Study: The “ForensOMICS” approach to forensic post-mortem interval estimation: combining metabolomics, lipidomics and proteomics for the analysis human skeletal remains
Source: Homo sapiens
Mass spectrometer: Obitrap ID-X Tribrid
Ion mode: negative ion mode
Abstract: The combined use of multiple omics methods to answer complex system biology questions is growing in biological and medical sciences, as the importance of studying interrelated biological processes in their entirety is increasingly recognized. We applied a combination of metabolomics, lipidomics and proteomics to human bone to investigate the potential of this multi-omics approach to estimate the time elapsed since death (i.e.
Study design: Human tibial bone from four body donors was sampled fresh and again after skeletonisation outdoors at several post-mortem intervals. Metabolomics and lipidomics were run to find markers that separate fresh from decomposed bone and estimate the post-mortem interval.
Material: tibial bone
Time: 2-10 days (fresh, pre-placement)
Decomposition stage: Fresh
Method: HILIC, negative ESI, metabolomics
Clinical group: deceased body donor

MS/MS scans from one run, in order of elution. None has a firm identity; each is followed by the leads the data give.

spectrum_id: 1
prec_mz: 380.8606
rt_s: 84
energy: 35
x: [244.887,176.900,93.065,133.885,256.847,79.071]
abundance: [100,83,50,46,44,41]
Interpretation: Reads as inorganic or metal-containing ion. Estimated probability 0.65. The spectrum may be mixed.

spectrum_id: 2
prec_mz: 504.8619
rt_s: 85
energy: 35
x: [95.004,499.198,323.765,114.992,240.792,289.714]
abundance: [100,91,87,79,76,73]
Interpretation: Reads as inorganic or metal-containing ion. A better scan would help confirm this. Estimated probability 0.78.

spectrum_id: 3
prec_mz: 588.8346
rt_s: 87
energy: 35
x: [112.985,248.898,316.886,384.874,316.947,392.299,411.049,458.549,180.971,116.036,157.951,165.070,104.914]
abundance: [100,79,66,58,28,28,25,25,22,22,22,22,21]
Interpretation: Reads as inorganic or metal-containing ion. Estimated probability 0.80. The spectrum may be mixed.

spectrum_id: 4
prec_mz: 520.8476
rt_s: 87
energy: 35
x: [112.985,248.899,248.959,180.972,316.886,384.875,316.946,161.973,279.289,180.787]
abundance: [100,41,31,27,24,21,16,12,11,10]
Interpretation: Reads as inorganic or metal-containing ion. Estimated probability 0.80. The spectrum may be mixed.

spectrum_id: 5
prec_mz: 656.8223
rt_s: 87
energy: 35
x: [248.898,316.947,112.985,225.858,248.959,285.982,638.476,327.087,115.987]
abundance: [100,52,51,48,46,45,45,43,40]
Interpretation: Reads as inorganic or metal-containing ion. Estimated probability 0.65. The spectrum may be mixed.

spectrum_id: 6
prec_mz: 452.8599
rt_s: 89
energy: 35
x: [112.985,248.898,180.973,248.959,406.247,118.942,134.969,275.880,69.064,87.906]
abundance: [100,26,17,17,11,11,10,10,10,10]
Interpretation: Reads as inorganic or metal-containing ion. Estimated probability 0.80. The spectrum may be mixed.

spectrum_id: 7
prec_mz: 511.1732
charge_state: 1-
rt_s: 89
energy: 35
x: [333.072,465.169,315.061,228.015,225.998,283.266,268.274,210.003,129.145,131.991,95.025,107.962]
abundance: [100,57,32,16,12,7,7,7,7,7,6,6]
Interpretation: Precursor loses CH2O2 to 465.169. Candidate ion formulas, none certain: C23H31N2O9S-, score 0.21.

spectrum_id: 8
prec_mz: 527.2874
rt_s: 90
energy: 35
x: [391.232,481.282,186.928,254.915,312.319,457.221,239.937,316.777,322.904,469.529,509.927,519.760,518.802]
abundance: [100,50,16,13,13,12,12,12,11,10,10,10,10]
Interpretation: Precursor loses CH2O2 to 481.282. Candidate ion formulas, none certain: C27H43O10-, score 0.20.

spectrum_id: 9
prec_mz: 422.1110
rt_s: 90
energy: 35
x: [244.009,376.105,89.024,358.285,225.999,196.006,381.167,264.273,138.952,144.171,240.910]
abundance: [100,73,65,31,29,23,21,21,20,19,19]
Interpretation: Precursor loses CH2O2 to 376.105. Candidate ion formulas, none certain: C20H24NO5S2-, score 0.26; C16H24NO10S-, score 0.22. The spectrum may be mixed.

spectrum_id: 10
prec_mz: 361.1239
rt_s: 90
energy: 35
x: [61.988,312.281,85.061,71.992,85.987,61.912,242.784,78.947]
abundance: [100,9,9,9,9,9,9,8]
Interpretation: Candidate ion formulas, none certain: C14H21N2O9-, score 0.16.

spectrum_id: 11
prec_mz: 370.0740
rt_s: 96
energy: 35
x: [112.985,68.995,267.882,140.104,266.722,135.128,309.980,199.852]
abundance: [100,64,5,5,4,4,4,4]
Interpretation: Reads as inorganic or metal-containing ion. Estimated probability 0.65. The spectrum may be mixed.

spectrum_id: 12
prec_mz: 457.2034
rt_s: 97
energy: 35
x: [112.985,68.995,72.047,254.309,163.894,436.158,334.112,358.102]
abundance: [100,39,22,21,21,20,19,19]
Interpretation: Tentative composition C20H38ClO7S-. Another ion of the same compound would help confirm this. Much of the strong signal is not assigned to this ion.

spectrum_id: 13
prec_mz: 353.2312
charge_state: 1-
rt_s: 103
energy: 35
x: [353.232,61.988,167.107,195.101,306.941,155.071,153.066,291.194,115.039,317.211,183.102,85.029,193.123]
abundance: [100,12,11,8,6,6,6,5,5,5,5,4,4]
ann: ["C20H33O5- precursor",null,"C10H15O2- (loss of C10H18O3)","C11H15O3- (loss of C9H18O2)",null,"C8H11O3- (loss of C12H22O2)",null,"C18H27O3- (loss of C2H6O2)","C5H7O3-","C20H29O3- (loss of 2 H2O)","C10H15O3- (loss of C10H18O2)","C4H5O2-","C12H17O2- (loss of C8H16O3)"]
Interpretation: Composition C20H33O5-; not identified further. A better scan would help confirm this. Estimated probability 0.94.

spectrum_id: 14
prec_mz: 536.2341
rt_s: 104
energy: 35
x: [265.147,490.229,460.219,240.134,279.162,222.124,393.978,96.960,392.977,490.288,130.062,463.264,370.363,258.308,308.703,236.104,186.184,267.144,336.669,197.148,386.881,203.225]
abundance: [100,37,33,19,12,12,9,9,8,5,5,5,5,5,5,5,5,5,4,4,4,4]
ann: [null,"C23H32N5O7- (loss of CH2O2)","C22H30N5O6- (loss of C2H4O3)","C11H18N3O3-","C17H19N4-","C11H16N3O2-",null,null,null,null,"C4H8N3O2-",null,null,null,null,"C11H14N3O3-",null,null,null,null,null,null]
Interpretation: Composition C24H34N5O9-; not identified further. A better scan would help confirm this. Estimated probability 0.94. The spectrum may be mixed.

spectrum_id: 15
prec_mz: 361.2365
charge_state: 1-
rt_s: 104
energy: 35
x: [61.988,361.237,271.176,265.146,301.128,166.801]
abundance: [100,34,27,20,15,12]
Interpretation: Composition C22H33O4-; not identified further. A better scan would help confirm this. Much of the strong signal is not assigned to this ion.

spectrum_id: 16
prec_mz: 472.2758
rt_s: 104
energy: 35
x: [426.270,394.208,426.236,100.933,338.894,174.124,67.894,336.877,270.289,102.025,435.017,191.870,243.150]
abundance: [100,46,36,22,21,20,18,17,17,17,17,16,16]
ann: ["C20H36N5O5- (loss of CH2O2)","C18H28N5O5- (loss of C3H10O2)","C19H32N5O6- (loss of C2H6O)",null,null,"C7H16N3O2-",null,null,null,null,null,null,"C15H19N2O-"]
Interpretation: Composition C21H38N5O7-; not identified further. A better scan would help confirm this. Estimated probability 0.91.
